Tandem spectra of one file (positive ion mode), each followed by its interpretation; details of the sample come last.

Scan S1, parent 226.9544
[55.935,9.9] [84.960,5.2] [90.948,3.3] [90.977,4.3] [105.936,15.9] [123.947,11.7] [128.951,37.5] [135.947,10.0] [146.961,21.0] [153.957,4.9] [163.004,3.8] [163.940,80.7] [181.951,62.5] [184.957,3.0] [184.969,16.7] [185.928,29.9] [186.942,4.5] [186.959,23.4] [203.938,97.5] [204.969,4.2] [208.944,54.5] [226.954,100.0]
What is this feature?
Likely inorganic or metal-containing ion. Confidence 0.80. Retention 0.6 min.

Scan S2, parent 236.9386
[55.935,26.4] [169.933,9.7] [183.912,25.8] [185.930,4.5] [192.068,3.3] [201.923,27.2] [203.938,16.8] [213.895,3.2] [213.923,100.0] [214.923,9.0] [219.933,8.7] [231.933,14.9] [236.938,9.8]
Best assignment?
Likely inorganic or metal-containing ion. Confidence 0.80. Retention 0.5 min.

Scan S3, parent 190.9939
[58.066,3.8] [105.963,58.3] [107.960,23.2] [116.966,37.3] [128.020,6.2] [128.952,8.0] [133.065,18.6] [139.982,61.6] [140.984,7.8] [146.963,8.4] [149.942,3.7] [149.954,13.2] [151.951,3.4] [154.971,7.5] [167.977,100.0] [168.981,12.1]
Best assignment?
Likely inorganic or metal-containing ion. Confidence 0.80. Retention 0.6 min.

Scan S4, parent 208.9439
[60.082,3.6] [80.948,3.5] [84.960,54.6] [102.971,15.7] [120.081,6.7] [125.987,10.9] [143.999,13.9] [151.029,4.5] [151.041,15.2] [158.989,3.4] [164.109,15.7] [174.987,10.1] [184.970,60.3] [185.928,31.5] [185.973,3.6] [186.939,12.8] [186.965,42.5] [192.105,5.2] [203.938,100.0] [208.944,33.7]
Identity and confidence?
Likely inorganic or metal-containing ion. Confidence 0.80. Retention 0.7 min.

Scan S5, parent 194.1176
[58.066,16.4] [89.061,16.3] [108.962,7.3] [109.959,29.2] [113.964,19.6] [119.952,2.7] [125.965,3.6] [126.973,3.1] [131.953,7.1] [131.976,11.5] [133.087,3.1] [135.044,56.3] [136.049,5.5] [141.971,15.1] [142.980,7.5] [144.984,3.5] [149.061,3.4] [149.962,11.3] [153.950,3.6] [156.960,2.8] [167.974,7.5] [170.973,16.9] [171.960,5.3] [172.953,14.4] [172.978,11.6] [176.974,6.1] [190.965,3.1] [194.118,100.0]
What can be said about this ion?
Best ion formula, uncertain: C11H16NO2+. Retention 0.6 min.

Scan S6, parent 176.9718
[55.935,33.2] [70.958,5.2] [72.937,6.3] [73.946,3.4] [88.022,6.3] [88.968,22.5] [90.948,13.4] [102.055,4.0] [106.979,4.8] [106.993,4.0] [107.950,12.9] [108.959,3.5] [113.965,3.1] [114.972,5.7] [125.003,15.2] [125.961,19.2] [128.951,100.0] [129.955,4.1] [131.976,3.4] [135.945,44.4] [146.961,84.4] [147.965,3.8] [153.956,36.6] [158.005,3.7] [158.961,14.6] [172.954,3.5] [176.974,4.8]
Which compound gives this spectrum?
Likely inorganic or metal-containing ion. Confidence 0.80. Retention 0.7 min.

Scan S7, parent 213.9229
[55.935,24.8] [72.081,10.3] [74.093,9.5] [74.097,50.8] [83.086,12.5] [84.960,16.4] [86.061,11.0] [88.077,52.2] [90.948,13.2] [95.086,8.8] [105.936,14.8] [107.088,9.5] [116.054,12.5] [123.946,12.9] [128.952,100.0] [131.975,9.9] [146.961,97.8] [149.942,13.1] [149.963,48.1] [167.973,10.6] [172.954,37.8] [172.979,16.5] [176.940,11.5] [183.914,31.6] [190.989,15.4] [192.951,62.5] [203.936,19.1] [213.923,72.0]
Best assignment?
Likely inorganic or metal-containing ion. Confidence 0.80. Retention 0.5 min.

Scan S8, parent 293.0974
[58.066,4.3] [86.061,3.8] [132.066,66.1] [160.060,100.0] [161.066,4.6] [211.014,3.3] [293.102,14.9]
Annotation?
[M+H]+ of C10H16N2O8; probably EDTA, O=C(O)CN(CCN(CC(=O)O)CC(=O)O)CC(=O)O or a near isomer. Confidence 0.81. Retention 0.6 min.
Fragment ions: 58.066: C3H8N+; 132.066: C5H10NO3+; 160.060: C6H10NO4+
Candidates for C10H16N2O8 [M+H]+, with the chance of each: EDTA, O=C(O)CN(CCN(CC(=O)O)CC(=O)O)CC(=O)O 44%; other 56%

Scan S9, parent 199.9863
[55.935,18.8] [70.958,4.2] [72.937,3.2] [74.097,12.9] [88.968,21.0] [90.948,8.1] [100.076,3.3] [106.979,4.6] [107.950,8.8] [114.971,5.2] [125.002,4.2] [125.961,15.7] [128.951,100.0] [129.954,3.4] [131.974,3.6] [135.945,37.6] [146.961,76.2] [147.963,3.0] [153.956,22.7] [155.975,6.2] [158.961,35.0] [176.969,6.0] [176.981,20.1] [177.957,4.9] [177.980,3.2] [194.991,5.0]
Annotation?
Likely inorganic or metal-containing ion. Confidence 0.80. Retention 0.6 min.

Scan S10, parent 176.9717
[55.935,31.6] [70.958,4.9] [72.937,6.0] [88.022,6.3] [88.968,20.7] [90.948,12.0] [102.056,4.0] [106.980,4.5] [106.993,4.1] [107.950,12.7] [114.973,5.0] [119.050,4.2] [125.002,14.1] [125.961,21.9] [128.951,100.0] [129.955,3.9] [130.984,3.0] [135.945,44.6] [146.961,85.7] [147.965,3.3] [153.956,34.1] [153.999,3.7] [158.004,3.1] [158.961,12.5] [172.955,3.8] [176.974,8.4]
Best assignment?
Likely inorganic or metal-containing ion. Confidence 0.80. Retention 0.6 min.

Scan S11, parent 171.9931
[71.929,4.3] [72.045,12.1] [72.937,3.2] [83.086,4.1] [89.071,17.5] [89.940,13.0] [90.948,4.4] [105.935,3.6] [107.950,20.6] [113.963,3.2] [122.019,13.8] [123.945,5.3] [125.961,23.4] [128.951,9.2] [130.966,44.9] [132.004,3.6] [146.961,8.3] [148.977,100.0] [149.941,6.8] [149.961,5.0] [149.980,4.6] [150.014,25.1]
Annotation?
Likely inorganic or metal-containing ion. Confidence 0.80. Retention 0.6 min.

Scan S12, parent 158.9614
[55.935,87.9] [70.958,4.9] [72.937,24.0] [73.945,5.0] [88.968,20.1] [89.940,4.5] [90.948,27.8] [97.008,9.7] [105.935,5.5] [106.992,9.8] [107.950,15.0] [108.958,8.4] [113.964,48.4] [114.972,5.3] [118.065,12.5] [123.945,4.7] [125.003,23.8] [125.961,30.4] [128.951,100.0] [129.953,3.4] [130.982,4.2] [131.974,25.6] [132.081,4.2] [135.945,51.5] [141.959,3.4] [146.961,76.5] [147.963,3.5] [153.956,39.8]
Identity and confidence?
Likely inorganic or metal-containing ion. Confidence 0.80. Retention 0.5 min.

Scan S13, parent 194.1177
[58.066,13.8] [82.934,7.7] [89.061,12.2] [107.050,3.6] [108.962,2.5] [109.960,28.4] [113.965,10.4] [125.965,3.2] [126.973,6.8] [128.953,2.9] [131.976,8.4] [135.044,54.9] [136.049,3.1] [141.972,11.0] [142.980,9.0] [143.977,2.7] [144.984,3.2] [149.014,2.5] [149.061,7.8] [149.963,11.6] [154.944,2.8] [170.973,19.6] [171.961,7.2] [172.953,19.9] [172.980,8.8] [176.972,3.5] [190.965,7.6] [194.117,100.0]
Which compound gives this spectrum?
Best ion formula, uncertain: C11H16NO2+. Retention 0.8 min.

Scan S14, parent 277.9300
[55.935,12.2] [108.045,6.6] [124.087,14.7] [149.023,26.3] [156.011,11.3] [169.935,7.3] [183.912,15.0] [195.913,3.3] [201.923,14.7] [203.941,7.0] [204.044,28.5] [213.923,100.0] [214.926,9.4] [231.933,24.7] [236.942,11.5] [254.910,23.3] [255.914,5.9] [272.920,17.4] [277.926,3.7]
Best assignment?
Likely inorganic or metal-containing ion. Confidence 0.80. Retention 0.7 min.

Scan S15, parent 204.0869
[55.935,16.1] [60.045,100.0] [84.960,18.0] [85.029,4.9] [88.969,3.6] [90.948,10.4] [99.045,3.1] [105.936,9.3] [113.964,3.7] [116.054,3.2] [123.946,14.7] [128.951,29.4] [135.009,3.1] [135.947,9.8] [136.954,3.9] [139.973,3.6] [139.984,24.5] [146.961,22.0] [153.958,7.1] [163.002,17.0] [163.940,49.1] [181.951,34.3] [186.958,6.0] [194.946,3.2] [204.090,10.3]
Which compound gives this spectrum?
Ion formula C8H14NO5+; adduct and structure open. This scan alone may not settle the call. Much of the strong signal is not assigned to this ion. Retention 0.5 min.

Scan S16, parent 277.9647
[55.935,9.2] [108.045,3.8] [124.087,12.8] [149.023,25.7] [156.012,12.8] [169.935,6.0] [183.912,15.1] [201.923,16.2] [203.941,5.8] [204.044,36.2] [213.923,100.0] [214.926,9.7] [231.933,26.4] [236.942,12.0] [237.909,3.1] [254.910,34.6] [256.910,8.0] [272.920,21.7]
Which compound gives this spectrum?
Likely inorganic or metal-containing ion. Confidence 0.80. Retention 0.7 min.

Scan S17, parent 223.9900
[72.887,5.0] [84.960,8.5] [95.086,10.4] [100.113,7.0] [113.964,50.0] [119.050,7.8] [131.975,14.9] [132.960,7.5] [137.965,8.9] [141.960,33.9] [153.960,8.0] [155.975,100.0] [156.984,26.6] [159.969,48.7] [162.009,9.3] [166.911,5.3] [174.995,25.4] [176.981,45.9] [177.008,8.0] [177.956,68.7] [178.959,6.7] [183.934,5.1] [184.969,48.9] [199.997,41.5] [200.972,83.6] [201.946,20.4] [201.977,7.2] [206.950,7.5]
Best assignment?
Likely inorganic or metal-containing ion. Confidence 0.80. Retention 0.5 min.

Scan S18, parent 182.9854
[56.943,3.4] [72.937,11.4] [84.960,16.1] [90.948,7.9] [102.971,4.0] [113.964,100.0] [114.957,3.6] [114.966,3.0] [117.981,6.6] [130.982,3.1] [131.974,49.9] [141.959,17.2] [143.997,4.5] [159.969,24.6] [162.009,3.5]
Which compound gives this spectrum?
Likely inorganic or metal-containing ion. Confidence 0.80. Retention 0.5 min.

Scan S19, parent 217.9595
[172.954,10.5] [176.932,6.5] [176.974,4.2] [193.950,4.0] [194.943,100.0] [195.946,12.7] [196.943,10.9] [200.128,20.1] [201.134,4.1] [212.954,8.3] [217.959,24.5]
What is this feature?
Likely inorganic or metal-containing ion. Confidence 0.80. Retention 0.6 min.

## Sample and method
MS platform: Q Exactive
Sample: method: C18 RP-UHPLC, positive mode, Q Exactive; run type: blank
Study: ONR HumanStudy
Accession: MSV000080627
